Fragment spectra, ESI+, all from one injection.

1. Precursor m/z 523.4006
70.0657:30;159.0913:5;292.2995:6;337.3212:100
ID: Candidate ion formulas, none certain: C32H51N4O2+ (51% of fragment height). Low-mass fragments fit 159.0913 C10H11N2+. RT 334 s.

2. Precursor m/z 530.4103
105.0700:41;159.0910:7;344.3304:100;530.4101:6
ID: Ion formula probably C35H52N3O+. RT 336 s.

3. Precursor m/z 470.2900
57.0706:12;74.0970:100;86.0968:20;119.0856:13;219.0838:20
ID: Candidate ion formulas, none certain: C28H40NO5+ (60% of fragment height). If right, neutral C28H39NO5, [M+H]+. Low-mass fragments fit 119.0856 C9H11+, 86.0968 C5H12N+, 74.0970 C4H12N+. Often a marker: 86.0968 (leucine or isoleucine immonium); isomers are possible. RT 337 s.

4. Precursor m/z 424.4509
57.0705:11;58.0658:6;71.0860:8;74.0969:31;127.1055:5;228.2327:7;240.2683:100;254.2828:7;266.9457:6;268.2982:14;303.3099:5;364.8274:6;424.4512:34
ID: Fragment formulas: 240.2683 C16H34N+, 74.0969 C4H12N+, 71.0860 C5H11+, 57.0705 C4H9+. Ion formula probably C28H58NO+. RT 340 s.

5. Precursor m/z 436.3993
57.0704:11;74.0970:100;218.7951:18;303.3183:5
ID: Low-mass fragments fit 74.0970 C4H12N+, 57.0704 C4H9+. RT 343 s.

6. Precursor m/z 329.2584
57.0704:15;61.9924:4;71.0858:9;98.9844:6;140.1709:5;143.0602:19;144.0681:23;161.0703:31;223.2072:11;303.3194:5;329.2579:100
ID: Ion formula probably C21H33N2O+. RT 344 s.

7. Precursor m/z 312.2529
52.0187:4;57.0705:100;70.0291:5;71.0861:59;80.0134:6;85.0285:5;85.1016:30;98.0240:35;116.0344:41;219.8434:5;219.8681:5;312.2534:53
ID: Fragments: 116.0344 C4H6NO3+, 71.0861 C5H11+, 57.0705 C4H9+. C18H34NO3+; most likely C18H33NO3 as [M+H]+. No structure assigned. RT 345 s.

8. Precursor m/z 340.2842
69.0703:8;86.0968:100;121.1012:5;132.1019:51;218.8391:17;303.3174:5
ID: C20H38NO3+; most likely C20H37NO3 as [M+H]+. No structure assigned. Likely class: Carboxylic acids and derivatives. RT 345 s.

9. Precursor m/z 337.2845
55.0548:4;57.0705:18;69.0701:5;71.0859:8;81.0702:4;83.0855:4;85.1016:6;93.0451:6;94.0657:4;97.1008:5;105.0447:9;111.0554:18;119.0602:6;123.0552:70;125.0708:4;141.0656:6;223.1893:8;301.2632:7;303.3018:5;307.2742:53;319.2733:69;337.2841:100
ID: Ion formula probably C20H37N2O2+. RT 345 s.

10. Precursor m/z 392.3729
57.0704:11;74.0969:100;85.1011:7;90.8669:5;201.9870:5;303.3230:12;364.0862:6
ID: Low-mass fragments fit 85.1011 C6H13+, 74.0969 C4H12N+, 57.0704 C4H9+. RT 347 s.

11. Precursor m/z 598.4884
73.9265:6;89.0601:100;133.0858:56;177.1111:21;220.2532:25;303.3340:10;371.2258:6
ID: C31H68NO9+; most likely C31H64O9 as [M+NH4]+. No structure assigned. Likely class: Organooxygen compounds. A better scan would help confirm this. RT 348 s.
Candidates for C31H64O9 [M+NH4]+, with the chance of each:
  CCCCCCCCCCCCCCCOCCOCCOCCOCCOCCOCCOCCOCCO, p=0.43
  CC(C)CCCC(C)CCCC(C)CCOCCOCCOCCOCCOCCOCCOCCOCCO, p=0.05
  CCCCCCCCCCCCCOCC(C)OCC(C)OCCOCCOCCOCCOCCOCCO, p=0.03
  none of these, p=0.49

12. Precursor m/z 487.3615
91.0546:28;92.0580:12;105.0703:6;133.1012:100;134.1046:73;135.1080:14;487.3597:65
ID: C25H52NaO7+; most likely C25H52O7 as [M+Na]+. No structure assigned. This ion alone may not settle the call. RT 349 s.

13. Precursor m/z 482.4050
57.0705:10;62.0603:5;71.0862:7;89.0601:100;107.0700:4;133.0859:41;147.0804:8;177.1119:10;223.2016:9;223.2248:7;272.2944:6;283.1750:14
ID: Fragments: 283.1750 C12H27O7+, 57.0705 C4H9+. C25H56NO7+; most likely C25H52O7 as [M+NH4]+. No structure assigned. Likely class: Organooxygen compounds. RT 350 s.
Candidates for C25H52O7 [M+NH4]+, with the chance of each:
  CCCCCCCCCCCCCOCCOCCOCCOCCOCCOCCO, p=0.28
  CCCCCCCCCCCC(C)OCCOCCOCCOCCOCCOCCO (in silico), p=0.06
  none of these, p=0.66

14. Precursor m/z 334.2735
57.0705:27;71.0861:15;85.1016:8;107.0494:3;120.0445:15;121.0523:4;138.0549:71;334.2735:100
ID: C21H36NO2+; most likely C21H35NO2 as [M+H]+. No structure assigned. RT 350 s.

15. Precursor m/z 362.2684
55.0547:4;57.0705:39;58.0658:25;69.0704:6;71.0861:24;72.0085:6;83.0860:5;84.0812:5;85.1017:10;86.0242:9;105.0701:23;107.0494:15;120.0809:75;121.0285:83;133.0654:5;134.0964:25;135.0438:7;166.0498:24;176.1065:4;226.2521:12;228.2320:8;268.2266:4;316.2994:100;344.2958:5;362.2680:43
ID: Ion formula probably C22H36NO3+. A better scan would help confirm this. RT 351 s.

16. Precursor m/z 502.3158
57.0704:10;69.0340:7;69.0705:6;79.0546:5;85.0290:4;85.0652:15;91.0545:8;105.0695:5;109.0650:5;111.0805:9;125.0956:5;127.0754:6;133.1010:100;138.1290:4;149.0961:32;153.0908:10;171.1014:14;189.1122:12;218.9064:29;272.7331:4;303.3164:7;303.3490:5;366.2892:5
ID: Likely CCCc1ccc(C2OC(C(O)CO)C3OC(c4ccc(CCC)cc4)OC(CCC)C3O2)cc1 (C29H40O6, [M+NH4]+). Likely class: Benzene and substituted derivatives. RT 351 s.
Candidates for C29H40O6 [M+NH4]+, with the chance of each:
  CCCc1ccc(C2OC(C(O)CO)C3OC(c4ccc(CCC)cc4)OC(CCC)C3O2)cc1, p=0.77
  none of these, p=0.23

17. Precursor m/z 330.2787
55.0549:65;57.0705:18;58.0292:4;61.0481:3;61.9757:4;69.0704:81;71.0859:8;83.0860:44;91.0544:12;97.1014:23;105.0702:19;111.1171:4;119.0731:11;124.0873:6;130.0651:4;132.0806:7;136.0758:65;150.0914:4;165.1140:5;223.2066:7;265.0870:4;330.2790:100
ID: C22H36NO+; most likely C22H35NO as [M+H]+. No structure assigned. RT 354 s.

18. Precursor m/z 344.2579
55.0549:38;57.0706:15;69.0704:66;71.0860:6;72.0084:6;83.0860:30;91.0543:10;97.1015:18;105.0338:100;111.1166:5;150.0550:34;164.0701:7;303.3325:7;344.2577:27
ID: Fragment formulas: 150.0550 C8H8NO2+, 105.0338 C7H5O+, 69.0704 C5H9+, 55.0549 C4H7+. C22H34NO2+; most likely C22H33NO2 as [M+H]+. No structure assigned. Likely class: Benzene and substituted derivatives. RT 355 s.

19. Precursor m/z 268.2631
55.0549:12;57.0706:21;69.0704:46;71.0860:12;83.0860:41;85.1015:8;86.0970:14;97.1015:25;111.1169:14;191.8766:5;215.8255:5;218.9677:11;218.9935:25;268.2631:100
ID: C17H34NO+; most likely C17H33NO as [M+H]+. No structure assigned. RT 356 s.
Candidates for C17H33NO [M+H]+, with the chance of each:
  N-[(E)-hexadec-2-enyl]formamide, CCCCCCCCCCCCCC=CCNC=O, p=0.17
  N-[(E)-pentadec-2-enyl]acetamide, CCCCCCCCCCCCC=CCNC(C)=O, p=0.05
  none of these, p=0.78

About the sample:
Sample origin: Pseudomonas donghuensis
Instrument: Q Exactive HF
Genotype: wild type
Strain: SVBP6
Data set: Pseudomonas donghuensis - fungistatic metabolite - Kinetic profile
